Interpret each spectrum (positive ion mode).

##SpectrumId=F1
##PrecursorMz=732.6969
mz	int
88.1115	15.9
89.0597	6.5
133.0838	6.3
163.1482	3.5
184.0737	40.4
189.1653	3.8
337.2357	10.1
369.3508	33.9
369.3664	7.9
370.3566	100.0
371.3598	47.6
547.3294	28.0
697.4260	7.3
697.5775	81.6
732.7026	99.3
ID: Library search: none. No formula scored well. Low-mass fragments fit 89.0597 C4H9O2+, 88.1115 C5H14N+. Elutes at 548 s.

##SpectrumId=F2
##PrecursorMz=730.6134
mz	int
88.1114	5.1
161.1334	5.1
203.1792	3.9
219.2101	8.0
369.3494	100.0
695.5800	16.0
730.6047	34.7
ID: Probably CE 22:6;O, C49H76O3, as [M+NH4]+. Elutes at 551 s.
Peak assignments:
161.1334 = C12H17+
219.2101 = C16H27+
369.3494 = C27H45+
695.5800 = C49H75O2+ loss of H2O + NH3

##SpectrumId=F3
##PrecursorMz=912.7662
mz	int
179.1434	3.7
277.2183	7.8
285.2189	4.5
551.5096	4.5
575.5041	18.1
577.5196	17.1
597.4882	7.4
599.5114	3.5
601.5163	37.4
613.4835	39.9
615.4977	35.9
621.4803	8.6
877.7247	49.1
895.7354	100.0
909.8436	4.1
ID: Best ion formula, uncertain: C57H102NO7+. Elutes at 552 s.
Peak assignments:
277.2183 = C18H29O2+
575.5041 = C37H67O4+
577.5196 = C37H69O4+
597.4882 = C39H65O4+
601.5163 = C39H69O4+
613.4835 = C39H65O5+
615.4977 = C39H67O5+
877.7247 = C57H97O6+ loss of H2O + NH3
895.7354 = C57H99O7+ loss of NH3

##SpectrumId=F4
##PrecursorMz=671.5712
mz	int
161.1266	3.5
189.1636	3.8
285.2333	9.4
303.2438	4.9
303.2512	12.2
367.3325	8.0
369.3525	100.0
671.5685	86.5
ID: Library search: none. Ranked ion formulas (unconfirmed): C42H75N2O4+, score 0.21. Elutes at 555 s.

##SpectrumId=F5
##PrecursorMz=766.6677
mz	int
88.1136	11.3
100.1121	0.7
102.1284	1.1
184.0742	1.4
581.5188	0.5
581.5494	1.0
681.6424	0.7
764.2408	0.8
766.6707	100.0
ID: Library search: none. No formula scored well. Low-mass fragments fit 102.1284 C6H16N+, 100.1121 C6H14N+. Elutes at 559 s.

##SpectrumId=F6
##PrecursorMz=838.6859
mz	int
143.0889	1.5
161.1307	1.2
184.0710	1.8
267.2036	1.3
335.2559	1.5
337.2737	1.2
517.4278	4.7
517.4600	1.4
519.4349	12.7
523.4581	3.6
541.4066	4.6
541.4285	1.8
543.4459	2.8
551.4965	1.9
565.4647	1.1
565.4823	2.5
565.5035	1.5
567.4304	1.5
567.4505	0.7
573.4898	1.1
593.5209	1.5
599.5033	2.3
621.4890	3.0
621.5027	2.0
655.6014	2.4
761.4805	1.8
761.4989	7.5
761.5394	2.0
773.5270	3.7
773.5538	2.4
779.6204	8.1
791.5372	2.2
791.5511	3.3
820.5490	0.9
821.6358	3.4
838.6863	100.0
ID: Best ion formula, uncertain: C53H92NO6+. Elutes at 564 s.

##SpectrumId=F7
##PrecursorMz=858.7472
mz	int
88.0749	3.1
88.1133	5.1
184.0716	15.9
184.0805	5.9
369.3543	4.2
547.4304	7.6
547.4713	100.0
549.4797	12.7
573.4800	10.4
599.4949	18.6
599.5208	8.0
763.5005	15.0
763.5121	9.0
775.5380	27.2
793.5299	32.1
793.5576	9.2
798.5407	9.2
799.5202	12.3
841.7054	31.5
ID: Best ion formula, uncertain: C54H100NO6+. Elutes at 564 s.

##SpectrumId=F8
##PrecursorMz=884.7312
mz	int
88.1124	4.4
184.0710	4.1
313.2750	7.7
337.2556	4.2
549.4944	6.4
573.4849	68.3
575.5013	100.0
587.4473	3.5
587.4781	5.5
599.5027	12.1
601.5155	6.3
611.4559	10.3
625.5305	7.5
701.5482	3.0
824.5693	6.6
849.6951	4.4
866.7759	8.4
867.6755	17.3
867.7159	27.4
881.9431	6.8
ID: Best ion formula, uncertain: C55H98NO7+. Elutes at 575 s.
Peak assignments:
313.2750 = C19H37O3+
573.4849 = C37H65O4+
575.5013 = C37H67O4+
599.5027 = C39H67O4+
601.5155 = C39H69O4+
611.4559 = C38H61NO5+•
849.6951 = C55H93O6+ loss of H2O + NH3

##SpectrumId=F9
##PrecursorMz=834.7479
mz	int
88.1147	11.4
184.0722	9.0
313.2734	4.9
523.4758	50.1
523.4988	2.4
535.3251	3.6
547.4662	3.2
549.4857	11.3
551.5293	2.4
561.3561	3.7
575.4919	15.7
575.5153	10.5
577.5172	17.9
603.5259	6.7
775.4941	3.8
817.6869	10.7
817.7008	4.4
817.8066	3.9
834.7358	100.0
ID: Best ion formula, uncertain: C52H100NO6+. Elutes at 576 s.
Peak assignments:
184.0722 = C9H12O4+•
313.2734 = C19H37O3+
523.4758 = C33H63O4+
549.4857 = C35H65O4+
575.4919 = C36H65NO4+•
577.5172 = C37H69O4+
603.5259 = C38H69NO4+•

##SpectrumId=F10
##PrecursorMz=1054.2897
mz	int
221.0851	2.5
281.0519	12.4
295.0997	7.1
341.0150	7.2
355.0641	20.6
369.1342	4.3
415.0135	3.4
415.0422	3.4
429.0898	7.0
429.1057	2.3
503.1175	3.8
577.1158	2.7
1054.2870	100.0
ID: Likely siloxane background ion. Elutes at 596 s.

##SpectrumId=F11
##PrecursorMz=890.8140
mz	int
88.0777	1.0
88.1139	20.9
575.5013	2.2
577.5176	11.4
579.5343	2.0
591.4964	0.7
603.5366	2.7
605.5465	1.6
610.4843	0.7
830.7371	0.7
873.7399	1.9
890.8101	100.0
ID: The ion is C56H108NO6+. Elutes at 608 s.

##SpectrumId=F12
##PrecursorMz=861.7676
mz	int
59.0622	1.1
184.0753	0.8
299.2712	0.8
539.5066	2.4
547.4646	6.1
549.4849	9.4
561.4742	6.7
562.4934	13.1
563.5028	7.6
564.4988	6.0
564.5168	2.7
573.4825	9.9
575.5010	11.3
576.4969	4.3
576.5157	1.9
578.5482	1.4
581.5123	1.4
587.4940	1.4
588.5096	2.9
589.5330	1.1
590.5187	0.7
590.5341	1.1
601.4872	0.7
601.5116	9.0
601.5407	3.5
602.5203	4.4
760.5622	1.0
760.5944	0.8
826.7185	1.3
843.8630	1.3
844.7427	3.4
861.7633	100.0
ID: Best ion formula, uncertain: C54H102NO6+. The selected precursor is its M+1 isotope peak. Elutes at 609 s.

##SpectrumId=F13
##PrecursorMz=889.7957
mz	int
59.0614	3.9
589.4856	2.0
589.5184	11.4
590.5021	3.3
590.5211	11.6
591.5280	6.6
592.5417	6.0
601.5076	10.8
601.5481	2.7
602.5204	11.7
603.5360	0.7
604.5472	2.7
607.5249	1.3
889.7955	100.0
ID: Best ion formula, uncertain: C55H105N2O6+. This ion alone may not settle the call. Elutes at 623 s.
Peak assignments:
59.0614 = C2H7N2+
589.4856 = C37H65O5+
590.5021 = C36H66N2O4+•
591.5280 = C33H71N2O6+
601.5076 = C38H67NO4+•
601.5481 = C35H73N2O5+
603.5360 = C39H71O4+
604.5472 = C35H74NO6+
889.7955 = C55H105N2O6+ precursor

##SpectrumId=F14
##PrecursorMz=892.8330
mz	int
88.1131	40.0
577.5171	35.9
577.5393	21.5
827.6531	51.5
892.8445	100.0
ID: Best ion formula, uncertain: C56H110NO6+. Class: Glycerolipids. Elutes at 623 s.
Peak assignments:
577.5171 = C37H69O4+

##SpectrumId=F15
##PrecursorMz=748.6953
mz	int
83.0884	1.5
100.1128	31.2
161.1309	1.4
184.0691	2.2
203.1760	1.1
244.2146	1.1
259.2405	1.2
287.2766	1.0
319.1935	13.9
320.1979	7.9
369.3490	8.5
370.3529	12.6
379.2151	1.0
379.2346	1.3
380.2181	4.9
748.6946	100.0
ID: Best ion formula, uncertain: C51H90NO2+. Elutes at 644 s.
Peak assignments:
369.3490 = C27H45+
748.6946 = C51H90NO2+ precursor

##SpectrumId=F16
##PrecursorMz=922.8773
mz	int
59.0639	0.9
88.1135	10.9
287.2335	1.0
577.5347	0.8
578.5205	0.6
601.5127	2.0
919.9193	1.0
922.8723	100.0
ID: Best ion formula, uncertain: C58H116NO6+. A better scan would help confirm this. Elutes at 648 s.

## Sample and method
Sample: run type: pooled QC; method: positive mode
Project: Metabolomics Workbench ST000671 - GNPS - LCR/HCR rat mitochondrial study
